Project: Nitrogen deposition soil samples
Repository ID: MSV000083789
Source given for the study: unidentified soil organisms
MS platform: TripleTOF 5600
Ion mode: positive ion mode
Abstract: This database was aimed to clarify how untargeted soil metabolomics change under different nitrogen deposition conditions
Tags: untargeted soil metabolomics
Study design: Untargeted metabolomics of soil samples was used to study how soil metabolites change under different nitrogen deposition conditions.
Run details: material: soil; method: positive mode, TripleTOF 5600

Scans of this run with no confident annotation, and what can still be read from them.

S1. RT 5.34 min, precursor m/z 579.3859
69.071 <3%>
97.066 <5%>
115.073 <3%>
121.099 <3%>
127.042 <5%>
133.092 <4%>
159.118 <2%>
161.133 <17%> C12H17+
163.108 <3%>
173.139 <3%>
187.149 <2%>
255.211 <19%> C19H27+
273.220 <100%> C19H29O+
285.260 <4%>
301.138 <5%>
399.326 <2%>
417.337 <58%> C27H45O3+
543.373 <5%>
562.367 <3%>
579.386 <82%> precursor
Annotation?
Likely Timosaponin a1, CC1CCC2(OC1)OC1CC3C4CCC5CC(OC6OC(CO)C(O)C(O)C6O)CCC5(C)C4CCC3(C)C1C2C or a close isomer (C33H54O8, [M+H]+). (p = 0.87).
Possible structures (probability): Timosaponin a1, CC1CCC2(OC1)OC1CC3C4CCC5CC(OC6OC(CO)C(O)C(O)C6O)CCC5(C)C4CCC3(C)C1C2C as [M+H]+, p=49%; Asparagoside B, CC(CCC1(O)OC2CC3C4CCC5CC(O)CCC5(C)C4CCC3(C)C2C1C)COC1OC(CO)C(O)C(O)C1O as [M+H-H2O]+, p=5%; CC1CCC2(OC1)OC1CC3C4CCC5CC(OC(O)C(O)=C(O)C(O)CCO)CCC5(C)C4CCC3(C)C1C2C as [M+H]+, p=3%; other, p=43%

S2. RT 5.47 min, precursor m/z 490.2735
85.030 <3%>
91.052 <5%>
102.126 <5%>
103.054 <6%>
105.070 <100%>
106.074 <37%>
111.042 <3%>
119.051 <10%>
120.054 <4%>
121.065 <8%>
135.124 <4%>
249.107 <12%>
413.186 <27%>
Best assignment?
Fragments with one fitting formula: 121.065 C8H9O+, 105.070 C8H9+, 103.054 C8H7+.

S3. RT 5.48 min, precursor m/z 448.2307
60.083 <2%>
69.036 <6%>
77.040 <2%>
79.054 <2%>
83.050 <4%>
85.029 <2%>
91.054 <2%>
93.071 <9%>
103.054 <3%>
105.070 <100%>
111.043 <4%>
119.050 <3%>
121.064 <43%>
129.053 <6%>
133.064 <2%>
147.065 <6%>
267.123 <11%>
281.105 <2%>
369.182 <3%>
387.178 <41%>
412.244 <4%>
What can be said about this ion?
Fragments with one fitting formula: 105.070 C8H9+, 93.071 C7H9+. Formula candidates: C22H35NNaO7+ (score 0.10, explains 81%).

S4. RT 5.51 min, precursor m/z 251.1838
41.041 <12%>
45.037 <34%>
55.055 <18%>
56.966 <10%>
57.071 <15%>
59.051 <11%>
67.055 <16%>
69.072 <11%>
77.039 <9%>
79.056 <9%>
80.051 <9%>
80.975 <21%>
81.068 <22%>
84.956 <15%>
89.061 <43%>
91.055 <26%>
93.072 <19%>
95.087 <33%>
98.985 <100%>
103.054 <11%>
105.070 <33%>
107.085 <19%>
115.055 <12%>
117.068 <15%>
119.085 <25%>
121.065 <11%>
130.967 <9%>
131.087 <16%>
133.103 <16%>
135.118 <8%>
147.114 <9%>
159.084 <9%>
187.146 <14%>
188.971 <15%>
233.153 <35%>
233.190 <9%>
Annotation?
Fragments with one fitting formula: 135.118 C10H15+, 119.085 C9H11+, 105.070 C8H9+, 91.055 C7H7+, 77.039 C6H5+, 67.055 C5H7+, 57.071 C4H9+.

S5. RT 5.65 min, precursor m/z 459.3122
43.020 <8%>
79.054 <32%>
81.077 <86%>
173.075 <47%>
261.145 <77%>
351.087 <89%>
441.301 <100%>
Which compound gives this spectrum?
Mass differences fit H2O to 441.301. Fragments with one fitting formula: 79.054 C6H7+.

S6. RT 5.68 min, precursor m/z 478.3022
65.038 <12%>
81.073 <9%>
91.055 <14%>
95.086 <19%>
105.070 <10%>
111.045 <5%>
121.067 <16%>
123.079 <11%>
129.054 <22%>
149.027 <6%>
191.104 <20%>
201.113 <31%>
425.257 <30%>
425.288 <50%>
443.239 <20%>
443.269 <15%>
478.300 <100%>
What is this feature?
Fragments with one fitting formula: 111.045 C6H7O2+, 105.070 C8H9+, 95.086 C7H11+, 91.055 C7H7+.

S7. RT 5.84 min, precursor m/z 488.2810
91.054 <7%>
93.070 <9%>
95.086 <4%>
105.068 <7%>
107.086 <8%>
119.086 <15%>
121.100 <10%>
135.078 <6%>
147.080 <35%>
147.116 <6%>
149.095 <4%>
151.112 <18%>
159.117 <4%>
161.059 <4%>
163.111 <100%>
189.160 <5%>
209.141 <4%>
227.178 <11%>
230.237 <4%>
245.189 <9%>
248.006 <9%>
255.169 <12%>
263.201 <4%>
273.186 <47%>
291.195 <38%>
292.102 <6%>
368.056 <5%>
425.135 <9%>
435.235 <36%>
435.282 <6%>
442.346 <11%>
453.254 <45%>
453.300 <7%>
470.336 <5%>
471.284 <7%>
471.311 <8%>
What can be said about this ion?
Fragments with one fitting formula: 119.086 C9H11+, 107.086 C8H11+, 93.070 C7H9+, 91.054 C7H7+.

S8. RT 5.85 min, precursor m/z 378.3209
45.034 <1%>
72.080 <3%> C4H10N+
86.062 <1%>
88.076 <1%>
100.079 <2%>
118.083 <1%>
132.100 <15%>
176.128 <1%>
206.134 <1%>
210.132 <2%>
210.222 <2%>
242.247 <3%> C15H32NO+
272.255 <2%>
286.273 <37%> C17H36NO2+
298.263 <1%>
330.283 <2%>
360.306 <2%>
378.322 <100%> precursor
Which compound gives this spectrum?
Likely formula C20H44NO5 ([M]+, ion C20H44NO5+). A better scan would help confirm this. (p = 0.75).
Possible structures for C20H44NO5 [M]+ (probability): CCCCCCCCCCCC[N+](CCO)(CC(O)CO)CC(O)CO (in silico), p=14%; other, p=86%

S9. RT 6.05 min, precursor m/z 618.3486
111.043 <13%> C6H7O2+
119.085 <14%> C9H11+
129.057 <27%>
183.101 <7%> C10H15O3+
187.112 <14%> C13H15O+
201.111 <50%> C10H17O4+
201.127 <11%> C14H17O+
204.130 <4%>
204.173 <7%>
255.158 <20%> C14H23O4+
289.973 <43%>
401.212 <100%>
415.234 <31%> C21H35O8+
470.127 <22%>
529.250 <34%> C25H39NO11+•
601.331 <31%>
618.349 <62%> precursor
Which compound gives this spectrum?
Tentative composition C30H52NO12+. (p = 0.85)

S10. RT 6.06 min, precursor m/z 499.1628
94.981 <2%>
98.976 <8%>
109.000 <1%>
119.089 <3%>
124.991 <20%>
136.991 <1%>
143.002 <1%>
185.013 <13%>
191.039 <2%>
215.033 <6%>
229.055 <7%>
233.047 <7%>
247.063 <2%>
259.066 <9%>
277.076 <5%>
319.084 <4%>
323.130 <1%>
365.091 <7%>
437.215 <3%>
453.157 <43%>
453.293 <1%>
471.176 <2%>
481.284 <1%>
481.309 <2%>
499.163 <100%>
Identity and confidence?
Mass differences fit CH2O2 to 453.157. Formula candidates: C23H31O10S+ (score 0.45, explains 88%).

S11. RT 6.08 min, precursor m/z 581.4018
86.099 <3%>
100.113 <15%> C6H14N+
156.103 <2%>
157.095 <2%>
185.130 <13%> C9H17N2O2+
209.127 <2%>
228.128 <2%>
241.190 <3%>
256.207 <4%> C18H26N+
268.226 <2%>
279.228 <2%>
284.196 <22%>
301.224 <2%>
312.227 <9%>
313.219 <2%>
327.232 <4%> C22H31O2+
337.246 <3%>
341.216 <2%>
354.275 <5%> C19H36N3O3+
355.234 <43%> C17H31N4O4+
369.240 <2%>
397.289 <4%>
416.209 <2%>
425.316 <7%>
440.320 <17%>
447.250 <2%>
468.317 <67%> C23H42N5O5+
546.341 <5%>
553.394 <7%>
563.237 <2%>
581.400 <100%> precursor
Identity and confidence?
Tentative composition C29H53N6O6+. Likely class: Carboxylic acids and derivatives. (p = 0.63)

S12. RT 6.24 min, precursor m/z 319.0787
79.055 <3%>
91.052 <3%>
103.054 <17%> C8H7+
127.054 <100%> C10H7+
128.063 <19%>
155.059 <20%>
191.015 <8%>
Which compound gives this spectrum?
Tentative composition C20H15O2S+. (p = 0.54).
Possible structures for C20H14O2S [M+H]+ (probability): 1-(2-hydroxynaphthalen-1-yl)sulfanylnaphthalen-2-ol, Oc1ccc2ccccc2c1Sc1c(O)ccc2ccccc12, p=11%; 2-naphthalen-2-ylsulfonylnaphthalene, O=S(=O)(c1ccc2ccccc2c1)c1ccc2ccccc2c1, p=11%; 1-naphthalen-1-ylsulfonylnaphthalene, O=S(=O)(c1cccc2ccccc12)c1cccc2ccccc12, p=4%; 2-naphthalen-1-ylsulfonylnaphthalene, O=S(=O)(c1ccc2ccccc2c1)c1cccc2ccccc12, p=3%; other, p=71%

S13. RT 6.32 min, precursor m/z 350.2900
41.043 <6%>
57.070 <4%> C4H9+
67.056 <12%>
71.085 <21%> C5H11+
79.051 <8%>
81.071 <32%> C6H9+
83.085 <21%> C6H11+
85.101 <11%> C6H13+
87.066 <8%>
95.086 <20%> C7H11+
95.095 <9%>
109.101 <12%> C8H13+
121.099 <23%>
123.077 <10%>
135.118 <10%> C10H15+
137.137 <10%>
141.085 <14%>
149.127 <11%>
155.104 <26%>
155.146 <5%>
173.156 <8%>
251.235 <70%>
279.232 <100%> C18H31O2+
What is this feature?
Likely formula C18H36O5 ([M+NH4]+, ion C18H40NO5+). (p = 0.72).
Possible structures for C18H36O5 [M+NH4]+ (probability): Isophloionolic acid, O=C(O)CCCCCCCC(O)C(O)CCCCCCCCO, p=45%; 9,10,13-trihydroxystearic acid, CCCCCC(O)CCC(O)C(O)CCCCCCCC(=O)O, p=5%; 11,12,13-trihydroxyoctadecanoic acid, CCCCCC(O)C(O)C(O)CCCCCCCCCC(=O)O, p=4%; 9,10,12-trihydroxyoctadecanoic acid, CCCCCCC(O)CC(O)C(O)CCCCCCCC(=O)O, p=4%; other, p=42%

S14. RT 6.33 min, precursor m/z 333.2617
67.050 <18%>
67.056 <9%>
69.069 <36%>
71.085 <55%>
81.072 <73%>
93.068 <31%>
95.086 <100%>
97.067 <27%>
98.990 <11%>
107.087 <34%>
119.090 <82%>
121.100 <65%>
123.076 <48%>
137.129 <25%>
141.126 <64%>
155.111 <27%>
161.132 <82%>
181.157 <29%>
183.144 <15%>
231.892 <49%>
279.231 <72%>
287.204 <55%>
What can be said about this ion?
Tentative composition C18H37O5+. This ion alone may not settle the call.

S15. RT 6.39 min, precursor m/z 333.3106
67.054 <15%> C5H7+
69.069 <6%> C5H9+
69.076 <6%>
81.074 <34%>
83.087 <24%>
85.099 <10%>
91.059 <27%>
95.086 <42%> C7H11+
96.092 <15%>
107.084 <20%>
109.102 <32%> C8H13+
111.088 <4%>
123.117 <25%> C9H15+
131.082 <4%> C5H11N2O2+
133.101 <26%> C10H13+
141.129 <18%>
155.103 <5%>
161.132 <19%> C12H17+
245.224 <100%> C13H29N2O2+
263.234 <61%> C13H31N2O3+
280.246 <6%>
280.260 <38%>
281.255 <44%>
298.264 <68%>
298.290 <13%>
Identity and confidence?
Tentative composition C18H41N2O3+. This ion alone may not settle the call. (p = 0.89)

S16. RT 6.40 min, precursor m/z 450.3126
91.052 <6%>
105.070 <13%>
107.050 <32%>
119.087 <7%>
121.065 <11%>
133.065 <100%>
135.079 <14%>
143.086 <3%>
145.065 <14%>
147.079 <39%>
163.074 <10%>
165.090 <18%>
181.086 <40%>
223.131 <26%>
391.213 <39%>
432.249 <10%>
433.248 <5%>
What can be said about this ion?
Fragments with one fitting formula: 107.050 C7H7O+, 105.070 C8H9+.
